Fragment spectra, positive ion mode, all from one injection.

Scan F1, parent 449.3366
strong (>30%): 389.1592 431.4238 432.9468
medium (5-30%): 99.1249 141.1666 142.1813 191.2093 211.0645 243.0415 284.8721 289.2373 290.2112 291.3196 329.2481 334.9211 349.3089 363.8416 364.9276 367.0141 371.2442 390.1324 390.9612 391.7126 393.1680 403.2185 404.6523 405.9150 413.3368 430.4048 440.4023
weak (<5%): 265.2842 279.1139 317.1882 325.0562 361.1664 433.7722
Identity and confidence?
Best ion formula, uncertain: C26H45N2O4+. A better scan would help confirm this. Some main peaks are unassigned, so the spectrum may be mixed. RT 13.9 min.

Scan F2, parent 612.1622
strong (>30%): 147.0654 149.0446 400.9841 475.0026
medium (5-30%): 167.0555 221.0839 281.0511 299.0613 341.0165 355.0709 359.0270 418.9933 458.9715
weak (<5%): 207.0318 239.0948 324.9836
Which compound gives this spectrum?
Likely siloxane background ion. Estimated probability 0.95. RT 13.9 min.

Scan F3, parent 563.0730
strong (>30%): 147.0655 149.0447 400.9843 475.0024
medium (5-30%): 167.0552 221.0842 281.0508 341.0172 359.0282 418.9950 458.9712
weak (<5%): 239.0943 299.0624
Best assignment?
Likely siloxane background ion. Estimated probability 0.95. RT 14.0 min.

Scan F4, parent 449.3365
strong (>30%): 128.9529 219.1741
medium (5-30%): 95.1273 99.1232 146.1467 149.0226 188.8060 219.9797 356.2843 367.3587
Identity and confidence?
Best ion formula, uncertain: C26H45N2O4+. RT 14.1 min.

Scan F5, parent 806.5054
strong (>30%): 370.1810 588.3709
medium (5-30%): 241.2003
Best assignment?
Likely formula C48H69N3O6 ([M+Na]+, ion C48H69N3NaO6+). A better scan would help confirm this. Estimated probability 0.75. RT 14.2 min.
Ranked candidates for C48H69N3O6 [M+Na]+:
  Irganox 3114, CC(C)(C)c1cc(Cn2c(=O)n(Cc3cc(C(C)(C)C)c(O)c(C(C)(C)C)c3)c(=O)n(Cc3cc(C(C)(C)C)c(O)c(C(C)(C)C)c3)c2=O)cc(C(C)(C)C)c1O, p=30%
  something else, p=70%
Assigned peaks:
  370.1810 C25H24NO2+
  588.3709 C38H49N2NaO2+•

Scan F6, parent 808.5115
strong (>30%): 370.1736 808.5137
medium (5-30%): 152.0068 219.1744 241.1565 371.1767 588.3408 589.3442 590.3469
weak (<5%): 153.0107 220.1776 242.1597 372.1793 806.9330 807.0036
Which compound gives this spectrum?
Best ion formula, uncertain: C48H69N3NaO6+. The selected precursor is its M+2 isotope peak. Estimated probability 0.57. RT 14.3 min.

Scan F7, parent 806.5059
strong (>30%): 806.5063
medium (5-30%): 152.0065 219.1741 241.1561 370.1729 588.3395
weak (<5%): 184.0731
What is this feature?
[M+Na]+ of C48H69N3O6; a weak lead is CC(C)Cc1cc(Cn2c(=O)n(Cc3cc(CC(C)C)c(O)c(C(C)(C)C)c3)c(=O)n(Cc3cc(CC(C)C)c(O)c(C(C)(C)C)c3)c2=O)cc(C(C)(C)C)c1O or something close to it. Estimated probability 0.51. RT 14.5 min.
Ranked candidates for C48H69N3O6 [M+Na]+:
  Irganox 3114, CC(C)(C)c1cc(Cn2c(=O)n(Cc3cc(C(C)(C)C)c(O)c(C(C)(C)C)c3)c(=O)n(Cc3cc(C(C)(C)C)c(O)c(C(C)(C)C)c3)c2=O)cc(C(C)(C)C)c1O, p=30%
  CC(C)Cc1cc(Cn2c(=O)n(Cc3cc(CC(C)C)c(O)c(C(C)(C)C)c3)c(=O)n(Cc3cc(CC(C)C)c(O)c(C(C)(C)C)c3)c2=O)cc(C(C)(C)C)c1O, p=3%
  something else, p=67%
Assigned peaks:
  152.0065 C3H3N3NaO3+
  184.0731 C10H11NNaO+
  219.1741 C15H23O+
  241.1561 C15H22NaO+
  370.1729 C18H25N3NaO4+
  588.3395 C33H47N3NaO5+
  806.5063 precursor

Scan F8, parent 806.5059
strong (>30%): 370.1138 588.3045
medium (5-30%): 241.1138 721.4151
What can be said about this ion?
Likely formula C48H69N3O6 ([M+Na]+, ion C48H69N3NaO6+). A better scan would help confirm this. Estimated probability 0.75. RT 14.5 min.
Ranked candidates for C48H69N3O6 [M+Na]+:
  Irganox 3114, CC(C)(C)c1cc(Cn2c(=O)n(Cc3cc(C(C)(C)C)c(O)c(C(C)(C)C)c3)c(=O)n(Cc3cc(C(C)(C)C)c(O)c(C(C)(C)C)c3)c2=O)cc(C(C)(C)C)c1O, p=30%
  something else, p=70%
Assigned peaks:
  370.1138 C17H19N2NaO6+•
  721.4151 C43H58N2NaO6+ (loss of C5H11N)

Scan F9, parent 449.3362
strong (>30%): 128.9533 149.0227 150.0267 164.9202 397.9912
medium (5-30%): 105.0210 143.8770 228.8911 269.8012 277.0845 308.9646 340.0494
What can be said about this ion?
Best ion formula, uncertain: C26H45N2O4+. A better scan would help confirm this. RT 14.5 min.

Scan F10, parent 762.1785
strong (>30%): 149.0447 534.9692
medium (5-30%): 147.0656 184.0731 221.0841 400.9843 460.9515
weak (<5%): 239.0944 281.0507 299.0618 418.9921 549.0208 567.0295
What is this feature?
Likely siloxane background ion. A better scan would help confirm this. Estimated probability 0.93. RT 14.6 min.

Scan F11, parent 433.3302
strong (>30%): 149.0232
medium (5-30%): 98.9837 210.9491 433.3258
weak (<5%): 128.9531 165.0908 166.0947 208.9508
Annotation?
Best ion formula, uncertain: C27H45O4+. Estimated probability 0.58. RT 14.7 min.
Ranked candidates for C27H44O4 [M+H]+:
  2-O-decyl 1-O-nonyl benzene-1,2-dicarboxylate, CCCCCCCCCCOC(=O)c1ccccc1C(=O)OCCCCCCCCC, p=16%
  something else, p=84%
Assigned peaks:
  149.0232 C8H5O3+

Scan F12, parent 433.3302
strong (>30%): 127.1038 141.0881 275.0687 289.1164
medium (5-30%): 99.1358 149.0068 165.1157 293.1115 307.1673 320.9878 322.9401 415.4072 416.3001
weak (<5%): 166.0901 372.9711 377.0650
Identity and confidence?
Best ion formula, uncertain: C27H45O4+. A better scan would help confirm this. Some main peaks are unassigned, so the spectrum may be mixed. RT 14.7 min.

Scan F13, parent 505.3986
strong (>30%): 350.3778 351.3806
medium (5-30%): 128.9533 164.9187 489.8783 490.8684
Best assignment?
Best ion formula, uncertain: C30H53N2O4+. A better scan would help confirm this. Estimated probability 0.72. RT 14.7 min.
Ranked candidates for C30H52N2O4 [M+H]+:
  N-epsilon-Lithocholyllysine, CC(CCC(=O)NCCCCC(N)C(=O)O)C1CCC2C3CCC4CC(O)CCC4(C)C3CCC12C, p=10%
  something else, p=90%
Assigned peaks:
  350.3778 C24H48N+

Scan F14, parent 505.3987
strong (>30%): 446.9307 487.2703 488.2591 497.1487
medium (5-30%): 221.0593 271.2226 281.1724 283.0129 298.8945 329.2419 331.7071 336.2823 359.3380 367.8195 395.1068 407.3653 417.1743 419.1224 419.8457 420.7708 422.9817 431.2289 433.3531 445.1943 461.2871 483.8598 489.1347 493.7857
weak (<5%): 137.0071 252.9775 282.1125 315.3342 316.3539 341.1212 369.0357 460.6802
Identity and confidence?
Best ion formula, uncertain: C30H53N2O4+. A better scan would help confirm this. RT 14.9 min.

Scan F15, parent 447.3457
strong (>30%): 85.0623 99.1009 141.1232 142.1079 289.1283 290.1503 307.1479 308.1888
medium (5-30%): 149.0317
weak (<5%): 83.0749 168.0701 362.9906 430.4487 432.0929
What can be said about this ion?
The ion is C28H47O4+. A better scan would help confirm this. Some main peaks are unassigned, so the spectrum may be mixed. RT 14.9 min.

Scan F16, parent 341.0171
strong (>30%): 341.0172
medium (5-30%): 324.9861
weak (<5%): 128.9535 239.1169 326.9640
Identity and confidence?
Likely inorganic or metal-containing ion. Estimated probability 0.65. RT 15.1 min.

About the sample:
Species: Homo sapiens
Preparation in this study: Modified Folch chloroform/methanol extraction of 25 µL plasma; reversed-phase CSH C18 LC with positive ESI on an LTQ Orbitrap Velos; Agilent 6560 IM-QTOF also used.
This injection: extract: modified Folch chloroform/methanol; method: LC-MS positive mode, Orbitrap Velos, CSH column; material: plasma
Project: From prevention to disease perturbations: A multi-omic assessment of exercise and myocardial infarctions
